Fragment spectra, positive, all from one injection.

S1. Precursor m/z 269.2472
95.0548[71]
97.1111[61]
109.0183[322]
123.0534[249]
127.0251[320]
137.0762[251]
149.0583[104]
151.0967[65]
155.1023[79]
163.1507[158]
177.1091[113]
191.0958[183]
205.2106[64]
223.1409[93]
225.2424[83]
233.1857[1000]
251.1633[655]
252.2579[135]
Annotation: The ion is C17H33O2+. This scan alone may not settle the call. Some main peaks are unassigned, so the spectrum may be mixed. It comes off at 13.2 min.

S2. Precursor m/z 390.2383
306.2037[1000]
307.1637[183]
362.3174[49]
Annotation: The ion is C21H32N3O4+. This scan alone may not settle the call. It comes off at 13.2 min.

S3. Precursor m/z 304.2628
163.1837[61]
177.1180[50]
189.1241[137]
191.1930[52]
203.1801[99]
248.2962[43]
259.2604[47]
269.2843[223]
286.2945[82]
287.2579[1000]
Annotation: Ion formula probably C20H34NO+. Some main peaks are unassigned, so the spectrum may be mixed. It comes off at 13.2 min.

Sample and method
Sample origin: Homo sapiens
Acquired on: LTQ Orbitrap Velos
Time: 18 hours
Method: lipidomics, positive mode
Treatment: MERS-CoV delta35 mutant infection
Material: Calu-3 2B4 cells
Dataset: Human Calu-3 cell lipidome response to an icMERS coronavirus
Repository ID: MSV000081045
